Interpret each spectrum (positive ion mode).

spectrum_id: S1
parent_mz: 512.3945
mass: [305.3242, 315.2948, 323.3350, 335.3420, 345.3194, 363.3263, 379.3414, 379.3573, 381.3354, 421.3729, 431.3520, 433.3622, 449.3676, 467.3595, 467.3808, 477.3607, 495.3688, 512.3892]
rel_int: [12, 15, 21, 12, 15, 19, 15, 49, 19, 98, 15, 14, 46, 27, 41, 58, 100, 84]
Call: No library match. No confident formula. Mass differences fit NH3 to 495.3688, H2O + NH3 to 477.3607. Retention time: 236 s.

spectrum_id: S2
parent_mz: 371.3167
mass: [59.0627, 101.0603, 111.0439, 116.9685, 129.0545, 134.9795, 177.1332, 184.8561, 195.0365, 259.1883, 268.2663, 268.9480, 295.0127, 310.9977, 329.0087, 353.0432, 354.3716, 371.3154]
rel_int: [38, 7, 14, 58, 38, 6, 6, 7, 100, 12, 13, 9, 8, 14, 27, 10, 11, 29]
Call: Ion formula probably C22H43O4+. The call may need more than this one scan. Some main peaks are unassigned, so the spectrum may be mixed. Retention time: 256 s.

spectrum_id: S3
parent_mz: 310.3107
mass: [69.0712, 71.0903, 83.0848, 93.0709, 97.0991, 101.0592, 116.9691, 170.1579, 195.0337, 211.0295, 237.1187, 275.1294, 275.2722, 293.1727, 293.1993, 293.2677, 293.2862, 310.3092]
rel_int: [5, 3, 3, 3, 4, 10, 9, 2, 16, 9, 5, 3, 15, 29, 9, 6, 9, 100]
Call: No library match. No confident formula. Mass differences fit NH3 to 293.2862. Fragments with one fitting formula: 93.0709 C7H9+, 83.0848 C6H11+, 69.0712 C5H9+. Retention time: 223 s.

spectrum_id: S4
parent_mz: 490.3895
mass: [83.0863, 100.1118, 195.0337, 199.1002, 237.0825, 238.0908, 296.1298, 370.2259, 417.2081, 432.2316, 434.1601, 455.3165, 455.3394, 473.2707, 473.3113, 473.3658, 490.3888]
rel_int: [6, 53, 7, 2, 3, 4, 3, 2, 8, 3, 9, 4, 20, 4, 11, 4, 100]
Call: Ion formula probably C30H52NO4+. Retention time: 220 s.
Fragment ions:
m/z 83.0863 C6H11+
m/z 100.1118 C6H14N+
m/z 473.3658 C30H49O4+ loss of NH3
m/z 490.3888 C30H52NO4+ precursor

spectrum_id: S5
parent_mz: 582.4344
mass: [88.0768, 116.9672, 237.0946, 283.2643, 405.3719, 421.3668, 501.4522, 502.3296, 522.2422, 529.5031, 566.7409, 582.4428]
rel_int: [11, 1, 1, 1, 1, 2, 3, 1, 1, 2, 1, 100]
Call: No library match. Tentative formulas, best first: C31H61NNaO7+, score 0.12. Fragments with one fitting formula: 88.0768 C4H10NO+. Retention time: 237 s.

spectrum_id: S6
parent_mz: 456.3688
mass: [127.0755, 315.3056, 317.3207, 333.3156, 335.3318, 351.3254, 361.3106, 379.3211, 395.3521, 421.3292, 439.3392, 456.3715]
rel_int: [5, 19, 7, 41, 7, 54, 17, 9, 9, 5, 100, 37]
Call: C26H50NO5+; most likely C26H46O5 as [M+NH4]+. No structure assigned. Likely class: Fatty Acyls. Retention time: 246 s.
Fragment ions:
m/z 127.0755 C7H11O2+
m/z 315.3056 C23H39+
m/z 317.3207 C23H41+
m/z 333.3156 C23H41O+
m/z 335.3318 C23H43O+
m/z 351.3254 C23H43O2+
m/z 361.3106 C24H41O2+ loss of C2H9NO3
m/z 379.3211 C24H43O3+ loss of C2H7NO2
m/z 395.3521 C25H47O3+ loss of CH3NO2
m/z 456.3715 C26H50NO5+ precursor
Candidates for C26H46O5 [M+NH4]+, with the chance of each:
46% CCCCCCCCCCCCCCCCCC=C1CC(CO)(COC(C)=O)OC1=O
54% not listed

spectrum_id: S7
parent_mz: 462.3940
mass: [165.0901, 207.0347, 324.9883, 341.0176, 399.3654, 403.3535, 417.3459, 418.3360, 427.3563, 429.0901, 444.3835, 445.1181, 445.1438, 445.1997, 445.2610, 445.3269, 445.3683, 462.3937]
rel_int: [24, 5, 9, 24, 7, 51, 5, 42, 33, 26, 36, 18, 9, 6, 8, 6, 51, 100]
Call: Composition C29H52NO3+; not identified further. This scan alone may not settle the call. Retention time: 243 s.

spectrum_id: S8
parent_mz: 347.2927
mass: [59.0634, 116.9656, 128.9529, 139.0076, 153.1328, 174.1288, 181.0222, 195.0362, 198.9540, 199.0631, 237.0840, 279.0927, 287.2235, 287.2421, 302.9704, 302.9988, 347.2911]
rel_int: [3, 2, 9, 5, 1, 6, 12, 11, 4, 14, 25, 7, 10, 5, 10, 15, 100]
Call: Ion formula probably C21H40NaO2+. This ion alone may not settle the call. Retention time: 249 s.

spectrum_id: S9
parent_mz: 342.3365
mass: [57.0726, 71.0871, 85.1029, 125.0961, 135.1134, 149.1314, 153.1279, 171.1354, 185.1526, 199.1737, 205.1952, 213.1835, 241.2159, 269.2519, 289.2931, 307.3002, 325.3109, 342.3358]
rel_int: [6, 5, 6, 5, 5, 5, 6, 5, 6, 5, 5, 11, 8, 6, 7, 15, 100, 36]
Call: Composition C21H44NO2+; not identified further. This scan alone may not settle the call. Retention time: 248 s.
Fragment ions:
m/z 125.0961 C8H13O+
m/z 153.1279 C10H17O+
m/z 241.2159 C15H29O2+
m/z 307.3002 C21H39O+ loss of H2O + NH3
m/z 325.3109 C21H41O2+ loss of NH3
m/z 342.3358 C21H44NO2+ precursor

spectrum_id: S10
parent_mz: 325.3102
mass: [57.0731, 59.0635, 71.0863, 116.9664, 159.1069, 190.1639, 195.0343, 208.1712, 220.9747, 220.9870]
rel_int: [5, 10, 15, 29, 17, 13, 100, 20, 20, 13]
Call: Ion formula probably C21H41O2+. This scan alone may not settle the call. Retention time: 248 s.

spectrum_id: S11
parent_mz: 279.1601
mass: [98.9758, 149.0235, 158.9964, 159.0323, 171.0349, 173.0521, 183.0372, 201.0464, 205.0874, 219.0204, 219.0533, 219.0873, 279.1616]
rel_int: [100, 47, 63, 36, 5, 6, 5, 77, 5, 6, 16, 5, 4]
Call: Probably not a sample metabolite as such: calcium adduct ion, CaC10H27N2O4+. Retention time: 251 s.

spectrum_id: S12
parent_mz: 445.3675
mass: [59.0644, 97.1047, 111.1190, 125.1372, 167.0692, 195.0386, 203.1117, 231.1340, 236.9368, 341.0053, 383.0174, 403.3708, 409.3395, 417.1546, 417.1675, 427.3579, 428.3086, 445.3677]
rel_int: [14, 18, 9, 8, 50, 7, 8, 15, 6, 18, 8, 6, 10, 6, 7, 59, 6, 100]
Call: Composition C29H49O3+; not identified further. Retention time: 229 s.

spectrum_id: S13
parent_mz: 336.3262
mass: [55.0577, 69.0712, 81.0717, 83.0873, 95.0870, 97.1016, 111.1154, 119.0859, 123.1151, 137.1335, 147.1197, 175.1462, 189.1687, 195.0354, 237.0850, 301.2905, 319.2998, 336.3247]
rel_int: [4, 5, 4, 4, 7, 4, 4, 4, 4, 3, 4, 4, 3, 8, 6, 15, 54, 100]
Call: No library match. Tentative formulas, best first: C22H42NO+, score 0.92. Top candidate: [M+H]+ of C22H41NO. Under C22H42NO+: peaks explained: 319.2998 C22H39O+, 301.2905 C22H37+, 137.1335 C10H17+, 119.0859 C9H11+, 97.1016 C7H13+, 95.0870 C7H11+, 69.0712 C5H9+. Mass differences fit NH3 to 319.2998, H2O + NH3 to 301.2905. Retention time: 236 s.

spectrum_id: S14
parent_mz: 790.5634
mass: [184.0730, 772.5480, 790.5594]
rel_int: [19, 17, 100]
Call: Ion formula probably C42H81NO10P+. Likely class: Glycerophospholipids. Retention time: 217 s.
Fragment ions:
m/z 184.0730 C5H15NO4P+
m/z 772.5480 C42H79NO9P+ loss of H2O
m/z 790.5594 C42H81NO10P+ precursor

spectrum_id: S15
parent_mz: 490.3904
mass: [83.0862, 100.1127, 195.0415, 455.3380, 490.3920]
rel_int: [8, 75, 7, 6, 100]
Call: C30H52NO4+; most likely C30H51NO4 as [M+H]+. No structure assigned. Likely class: Steroids and steroid derivatives. Retention time: 253 s.
Fragment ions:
m/z 83.0862 C6H11+
m/z 100.1127 C6H14N+
m/z 490.3920 C30H52NO4+ precursor

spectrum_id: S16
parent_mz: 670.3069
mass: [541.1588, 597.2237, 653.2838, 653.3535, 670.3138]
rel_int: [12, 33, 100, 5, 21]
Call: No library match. Tentative formulas, best first: C32H48NO14+, score 0.52; C45H40N3O3+, score 0.19. Top candidate: [M+NH4]+ of C32H44O14. Under C32H48NO14+: assigned ions: 653.2838 C32H45O14+, 597.2237 C28H37O14+, 541.1588 C24H29O14+. Mass differences fit NH3 to 653.2838. Retention time: 229 s.

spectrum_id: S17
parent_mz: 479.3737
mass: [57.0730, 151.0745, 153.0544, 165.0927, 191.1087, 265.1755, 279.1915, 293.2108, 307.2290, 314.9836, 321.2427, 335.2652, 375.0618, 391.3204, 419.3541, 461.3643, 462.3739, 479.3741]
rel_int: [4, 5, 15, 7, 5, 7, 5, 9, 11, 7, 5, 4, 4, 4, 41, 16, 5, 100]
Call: C29H51O5+; most likely C29H50O5 as [M+H]+. No structure assigned. This scan alone may not settle the call. Retention time: 257 s.
Fragment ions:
m/z 153.0544 C8H9O3+
m/z 165.0927 C10H13O2+
m/z 191.1087 C12H15O2+
m/z 293.2108 C18H29O3+
m/z 307.2290 C19H31O3+
m/z 321.2427 C20H33O3+
m/z 391.3204 C25H43O3+ loss of C4H8O2
m/z 419.3541 C27H47O3+ loss of C2H4O2
m/z 461.3643 C29H49O4+ loss of H2O
m/z 462.3739 C29H50O4+•
m/z 479.3741 C29H51O5+ precursor

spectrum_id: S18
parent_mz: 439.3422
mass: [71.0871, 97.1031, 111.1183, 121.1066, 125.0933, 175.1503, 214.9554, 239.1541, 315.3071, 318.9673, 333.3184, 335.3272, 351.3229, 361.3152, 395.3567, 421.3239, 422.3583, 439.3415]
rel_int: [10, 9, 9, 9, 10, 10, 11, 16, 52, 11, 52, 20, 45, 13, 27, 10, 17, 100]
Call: Composition C26H47O5+; not identified further. This scan alone may not settle the call. Retention time: 243 s.

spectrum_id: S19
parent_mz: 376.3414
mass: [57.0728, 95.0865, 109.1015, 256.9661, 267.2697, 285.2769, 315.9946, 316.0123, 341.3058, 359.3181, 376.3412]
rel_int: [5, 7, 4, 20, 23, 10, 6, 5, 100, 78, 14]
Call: C21H46NO4+; most likely C21H42O4 as [M+NH4]+. No structure assigned. Likely class: Glycerolipids. Retention time: 228 s.
Fragment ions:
m/z 95.0865 C7H11+
m/z 109.1015 C8H13+
m/z 267.2697 C18H35O+
m/z 341.3058 C21H41O3+ loss of H2O + NH3
m/z 359.3181 C21H43O4+ loss of NH3
m/z 376.3412 C21H46NO4+ precursor

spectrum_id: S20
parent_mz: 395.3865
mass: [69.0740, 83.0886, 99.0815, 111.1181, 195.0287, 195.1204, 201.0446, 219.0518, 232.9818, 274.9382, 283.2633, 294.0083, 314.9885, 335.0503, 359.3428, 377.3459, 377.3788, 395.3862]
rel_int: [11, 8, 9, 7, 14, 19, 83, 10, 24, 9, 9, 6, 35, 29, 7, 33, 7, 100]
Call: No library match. No confident formula. Fragments with one fitting formula: 111.1181 C8H15+, 99.0815 C6H11O+. Retention time: 228 s.

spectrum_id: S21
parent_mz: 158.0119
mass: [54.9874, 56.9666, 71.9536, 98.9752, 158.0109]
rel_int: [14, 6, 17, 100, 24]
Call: Likely inorganic or metal-containing ion. Retention time: 211 s.

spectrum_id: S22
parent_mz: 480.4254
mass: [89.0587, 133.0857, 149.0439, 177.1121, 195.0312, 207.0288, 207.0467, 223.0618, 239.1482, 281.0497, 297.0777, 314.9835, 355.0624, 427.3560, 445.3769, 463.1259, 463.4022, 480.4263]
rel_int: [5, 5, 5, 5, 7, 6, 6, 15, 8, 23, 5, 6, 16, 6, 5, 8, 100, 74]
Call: Tentatively 2-[2-[2-[2-(2-hexadecoxyethoxy)ethoxy]ethoxy]ethoxy]ethanol, CCCCCCCCCCCCCCCCOCCOCCOCCOCCOCCO or a related isomer (C26H54O6, [M+NH4]+). Likely class: Organooxygen compounds. Retention time: 221 s.
Fragment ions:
m/z 463.4022 C26H55O6+ loss of NH3
m/z 480.4263 C26H58NO6+ precursor
Candidates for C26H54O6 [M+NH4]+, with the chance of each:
53% 2-[2-[2-[2-(2-hexadecoxyethoxy)ethoxy]ethoxy]ethoxy]ethanol, CCCCCCCCCCCCCCCCOCCOCCOCCOCCOCCO
47% not listed

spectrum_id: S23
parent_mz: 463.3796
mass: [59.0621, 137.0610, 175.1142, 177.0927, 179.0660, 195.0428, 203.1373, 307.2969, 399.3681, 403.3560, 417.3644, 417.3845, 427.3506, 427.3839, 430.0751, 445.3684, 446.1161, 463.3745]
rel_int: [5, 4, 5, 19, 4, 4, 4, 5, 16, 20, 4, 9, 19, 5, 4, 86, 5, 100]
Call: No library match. Tentative formulas, best first: C29H51O4+, score 0.85. Top candidate: [M+H]+ of C29H50O4. Under C29H51O4+: peaks explained: 445.3684 C29H49O3+, 403.3560 C27H47O2+, 177.0927 C11H13O2+, 137.0610 C8H9O2+. Retention time: 208 s.

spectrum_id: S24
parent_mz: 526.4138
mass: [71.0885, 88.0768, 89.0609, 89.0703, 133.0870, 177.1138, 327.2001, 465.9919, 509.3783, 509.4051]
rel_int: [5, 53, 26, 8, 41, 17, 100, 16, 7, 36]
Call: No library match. No confident formula. Fragments with one fitting formula: 133.0870 C6H13O3+, 89.0703 C3H9N2O+, 89.0609 C4H9O2+, 88.0768 C4H10NO+. Retention time: 247 s.

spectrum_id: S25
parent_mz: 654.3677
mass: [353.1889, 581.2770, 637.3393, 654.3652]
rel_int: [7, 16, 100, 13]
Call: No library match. Tentative formulas, best first: C34H56NO9S+, score 0.17. Retention time: 209 s.

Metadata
Source: Homo sapiens
Time: about 3 weeks, before tenth ECT
Method: QTOF positive mode
Material: blood plasma
Clinical group: treatment-resistant depression
Treatment: electroconvulsive therapy
Data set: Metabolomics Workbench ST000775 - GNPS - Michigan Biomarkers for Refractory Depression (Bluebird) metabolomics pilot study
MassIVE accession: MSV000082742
